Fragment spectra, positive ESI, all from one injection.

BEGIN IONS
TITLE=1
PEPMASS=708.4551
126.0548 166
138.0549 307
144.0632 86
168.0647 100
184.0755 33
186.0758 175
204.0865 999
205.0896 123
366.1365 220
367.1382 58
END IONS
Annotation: Small ions: 138.0549 C7H8NO2+, 126.0548 C6H8NO2+. RT 8.8 min.

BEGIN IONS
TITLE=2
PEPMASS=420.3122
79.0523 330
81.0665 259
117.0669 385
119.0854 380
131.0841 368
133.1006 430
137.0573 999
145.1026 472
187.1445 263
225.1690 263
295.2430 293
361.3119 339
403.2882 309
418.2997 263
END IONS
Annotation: Small ions: 133.1006 C10H13+, 119.0854 C9H11+. RT 8.9 min.

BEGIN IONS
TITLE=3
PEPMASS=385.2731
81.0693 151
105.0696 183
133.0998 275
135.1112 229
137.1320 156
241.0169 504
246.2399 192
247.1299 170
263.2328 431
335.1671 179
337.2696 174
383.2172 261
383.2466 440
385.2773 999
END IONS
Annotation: Precursor loses CH4S to 337.2696. Small ions: 137.1320 C10H17+, 105.0696 C8H9+, 81.0693 C6H9+. RT 9.0 min.

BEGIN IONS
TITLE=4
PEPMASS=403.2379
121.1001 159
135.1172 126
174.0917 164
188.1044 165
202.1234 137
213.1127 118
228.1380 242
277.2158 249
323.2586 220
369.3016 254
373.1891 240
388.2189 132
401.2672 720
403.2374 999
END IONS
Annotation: Small ions: 121.1001 C9H13+. RT 9.1 min.

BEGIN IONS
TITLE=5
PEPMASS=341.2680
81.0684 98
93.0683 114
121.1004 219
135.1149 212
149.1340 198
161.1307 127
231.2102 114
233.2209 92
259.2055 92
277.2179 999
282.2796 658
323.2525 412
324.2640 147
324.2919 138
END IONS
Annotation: Ion formula probably C20H37O4+. RT 9.2 min.

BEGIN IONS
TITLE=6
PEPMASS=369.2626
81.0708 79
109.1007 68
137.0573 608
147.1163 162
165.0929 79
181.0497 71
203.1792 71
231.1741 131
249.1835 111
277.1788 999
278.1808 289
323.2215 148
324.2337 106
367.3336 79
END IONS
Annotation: Small ions: 147.1163 C11H15+, 109.1007 C8H13+. RT 9.2 min.

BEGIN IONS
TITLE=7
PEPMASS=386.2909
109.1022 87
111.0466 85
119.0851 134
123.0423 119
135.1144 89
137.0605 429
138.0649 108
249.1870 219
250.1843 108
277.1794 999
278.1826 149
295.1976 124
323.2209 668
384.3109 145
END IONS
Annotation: Ion formula probably C21H40NO5+. This scan alone may not settle the call. Much of the strong signal is not assigned to this ion. RT 9.2 min.

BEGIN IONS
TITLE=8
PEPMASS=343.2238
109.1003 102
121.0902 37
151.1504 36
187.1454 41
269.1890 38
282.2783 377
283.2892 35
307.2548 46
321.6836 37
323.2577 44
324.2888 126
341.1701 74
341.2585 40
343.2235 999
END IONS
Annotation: Ion formula probably C20H32NaO3+. This ion alone may not settle the call. RT 9.2 min.

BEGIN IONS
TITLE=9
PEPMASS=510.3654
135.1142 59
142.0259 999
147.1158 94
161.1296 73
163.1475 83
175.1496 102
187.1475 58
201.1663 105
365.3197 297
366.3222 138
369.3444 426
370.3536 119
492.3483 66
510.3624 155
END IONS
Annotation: Precursor loses C2H8NO4P to 369.3444. Small ions: 163.1475 C12H19+, 147.1158 C11H15+. RT 9.3 min.

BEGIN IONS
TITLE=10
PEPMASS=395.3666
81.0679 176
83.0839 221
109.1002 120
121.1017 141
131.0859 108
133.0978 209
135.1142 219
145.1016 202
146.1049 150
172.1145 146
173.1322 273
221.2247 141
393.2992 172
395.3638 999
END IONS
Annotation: Ion formula probably C29H47+. RT 9.3 min.

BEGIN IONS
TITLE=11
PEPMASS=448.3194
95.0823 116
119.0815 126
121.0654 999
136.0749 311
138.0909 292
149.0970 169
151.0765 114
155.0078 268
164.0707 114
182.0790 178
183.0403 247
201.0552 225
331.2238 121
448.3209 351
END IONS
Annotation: Small ions: 138.0909 C8H12NO+. RT 9.4 min.

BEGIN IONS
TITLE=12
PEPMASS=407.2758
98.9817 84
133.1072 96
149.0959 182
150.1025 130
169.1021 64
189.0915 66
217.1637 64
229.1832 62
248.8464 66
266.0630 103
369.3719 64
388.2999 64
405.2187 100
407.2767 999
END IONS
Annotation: Small ions: 149.0959 C10H13O+. RT 9.4 min.

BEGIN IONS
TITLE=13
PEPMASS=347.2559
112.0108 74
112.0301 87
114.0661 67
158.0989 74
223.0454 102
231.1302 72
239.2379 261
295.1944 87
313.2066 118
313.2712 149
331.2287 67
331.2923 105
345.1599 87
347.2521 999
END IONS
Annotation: No confident match or formula. RT 9.4 min.

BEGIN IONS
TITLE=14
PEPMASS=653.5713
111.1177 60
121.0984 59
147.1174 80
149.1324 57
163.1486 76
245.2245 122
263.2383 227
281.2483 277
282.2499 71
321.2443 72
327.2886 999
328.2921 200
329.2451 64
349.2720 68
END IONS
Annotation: The ion at 327.2886 would be the monomer if this is a proton-bound dimer. Small ions: 149.1324 C11H17+. RT 9.6 min.

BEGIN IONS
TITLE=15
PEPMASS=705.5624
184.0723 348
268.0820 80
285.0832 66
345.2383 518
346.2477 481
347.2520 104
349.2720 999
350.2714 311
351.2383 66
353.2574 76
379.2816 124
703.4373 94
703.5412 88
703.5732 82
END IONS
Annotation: Tentatively the lipid PE O-34:1 (C39H78NO7P, [M+H]+). What was isolated is the M+1 isotope of that ion. Estimated probability 0.66. RT 9.7 min.

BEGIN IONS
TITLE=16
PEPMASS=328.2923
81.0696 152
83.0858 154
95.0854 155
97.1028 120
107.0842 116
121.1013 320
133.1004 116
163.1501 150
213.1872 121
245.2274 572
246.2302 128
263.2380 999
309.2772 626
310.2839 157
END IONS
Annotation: Small ions: 121.1013 C9H13+, 95.0854 C7H11+, 83.0858 C6H11+, 81.0696 C6H9+. RT 9.8 min.

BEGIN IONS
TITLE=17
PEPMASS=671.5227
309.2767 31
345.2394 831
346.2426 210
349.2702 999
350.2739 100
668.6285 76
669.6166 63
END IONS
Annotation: Ion formula probably C40H72NaO6+. RT 9.8 min.
Annotated peaks: m/z 349.2702 C20H38NaO3+

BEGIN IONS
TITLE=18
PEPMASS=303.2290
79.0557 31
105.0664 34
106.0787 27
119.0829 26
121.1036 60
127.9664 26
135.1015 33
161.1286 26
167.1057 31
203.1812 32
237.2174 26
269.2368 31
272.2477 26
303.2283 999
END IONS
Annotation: Ion formula probably C18H32NaO2+. RT 9.8 min.

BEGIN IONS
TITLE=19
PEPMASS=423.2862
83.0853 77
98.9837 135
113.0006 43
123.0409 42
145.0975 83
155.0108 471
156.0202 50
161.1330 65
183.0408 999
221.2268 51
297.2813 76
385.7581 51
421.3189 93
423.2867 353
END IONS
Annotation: Ion formula probably C21H44O6P+. This scan alone may not settle the call. Estimated probability 0.81. RT 9.9 min.
Chance of each structure for C21H43O6P [M+H]+: 15% CCCCCCCCCCCCCCCC1OCC(COP(=O)(OC)OC)O1 | 85% not listed
Annotated peaks: m/z 83.0853 C6H11+ | m/z 98.9837 H4O4P+ | m/z 155.0108 C3H8O5P+ | m/z 183.0408 C5H12O5P+ | m/z 423.2867 C21H44O6P+ (precursor)

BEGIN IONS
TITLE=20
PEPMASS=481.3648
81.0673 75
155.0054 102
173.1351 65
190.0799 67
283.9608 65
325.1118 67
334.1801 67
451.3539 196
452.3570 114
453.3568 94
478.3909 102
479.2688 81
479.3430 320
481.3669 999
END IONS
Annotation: Precursor loses CH2O to 451.3539. RT 9.9 min.

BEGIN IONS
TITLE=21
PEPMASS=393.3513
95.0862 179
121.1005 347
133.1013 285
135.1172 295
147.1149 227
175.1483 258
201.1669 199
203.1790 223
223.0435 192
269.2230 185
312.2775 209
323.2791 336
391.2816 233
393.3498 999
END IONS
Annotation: Ion formula probably C29H45+. RT 10.0 min.

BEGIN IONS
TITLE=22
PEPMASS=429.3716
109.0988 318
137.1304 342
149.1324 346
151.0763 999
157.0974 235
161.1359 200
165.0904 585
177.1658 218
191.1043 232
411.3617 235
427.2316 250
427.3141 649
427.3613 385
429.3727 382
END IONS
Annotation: Ion formula C29H49O2+; adduct and structure open. RT 10.0 min.

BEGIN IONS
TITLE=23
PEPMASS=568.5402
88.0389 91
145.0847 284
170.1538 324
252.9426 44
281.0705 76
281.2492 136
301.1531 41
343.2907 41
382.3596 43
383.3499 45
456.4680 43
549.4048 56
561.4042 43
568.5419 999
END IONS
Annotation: Small ions: 170.1538 C10H20NO+, 88.0389 C3H6NO2+. RT 10.0 min.

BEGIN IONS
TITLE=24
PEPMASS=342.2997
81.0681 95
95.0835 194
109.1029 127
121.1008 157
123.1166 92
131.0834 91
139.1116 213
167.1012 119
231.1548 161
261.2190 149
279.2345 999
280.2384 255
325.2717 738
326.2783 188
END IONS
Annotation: Ion formula probably C20H40NO3+. This spectrum alone may not be enough to confirm it. RT 10.1 min.

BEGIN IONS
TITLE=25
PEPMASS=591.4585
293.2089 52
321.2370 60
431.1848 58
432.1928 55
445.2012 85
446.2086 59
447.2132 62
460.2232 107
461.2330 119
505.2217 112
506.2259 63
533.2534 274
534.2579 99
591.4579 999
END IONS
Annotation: Ion formula probably C34H64NaO6+. RT 10.1 min.

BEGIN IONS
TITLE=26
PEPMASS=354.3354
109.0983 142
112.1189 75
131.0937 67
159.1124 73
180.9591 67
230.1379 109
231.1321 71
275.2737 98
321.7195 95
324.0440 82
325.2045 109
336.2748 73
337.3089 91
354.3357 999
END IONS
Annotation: Ion formula probably C22H44NO2+. RT 10.1 min.

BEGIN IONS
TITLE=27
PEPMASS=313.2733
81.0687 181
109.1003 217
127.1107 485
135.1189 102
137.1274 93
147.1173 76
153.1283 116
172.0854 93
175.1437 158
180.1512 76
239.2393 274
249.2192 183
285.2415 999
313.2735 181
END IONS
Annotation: Likely formula C19H36O3 ([M+H]+, ion C19H37O3+). Estimated probability 0.83. RT 10.1 min.
Annotated peaks: m/z 81.0687 C6H9+ | m/z 109.1003 C8H13+ | m/z 127.1107 C8H15O+ | m/z 249.2192 C17H29O+ (C2H8O2 lost) | m/z 285.2415 C17H33O3+ (C2H4 lost) | m/z 313.2735 C19H37O3+ (precursor)

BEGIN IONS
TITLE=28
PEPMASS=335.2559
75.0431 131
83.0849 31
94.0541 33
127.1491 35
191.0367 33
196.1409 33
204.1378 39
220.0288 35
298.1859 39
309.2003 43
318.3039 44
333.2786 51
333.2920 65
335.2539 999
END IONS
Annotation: Ion formula C19H36NaO3+; adduct and structure open. This ion alone may not settle the call. RT 10.2 min.

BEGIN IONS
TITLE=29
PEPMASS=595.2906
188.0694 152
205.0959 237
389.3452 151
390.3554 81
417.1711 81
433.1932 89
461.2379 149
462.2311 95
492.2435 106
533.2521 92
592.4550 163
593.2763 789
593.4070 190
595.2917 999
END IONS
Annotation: No annotation. RT 10.2 min.

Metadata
Organism: Mus musculus
Mass spectrometer: Bruker impact HD (Q-TOF)
Study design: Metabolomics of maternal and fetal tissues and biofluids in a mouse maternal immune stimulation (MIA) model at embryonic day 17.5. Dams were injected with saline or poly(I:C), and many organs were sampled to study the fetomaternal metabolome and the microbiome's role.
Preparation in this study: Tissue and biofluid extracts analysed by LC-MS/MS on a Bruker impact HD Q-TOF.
Time: embryonic day 17.5
Study: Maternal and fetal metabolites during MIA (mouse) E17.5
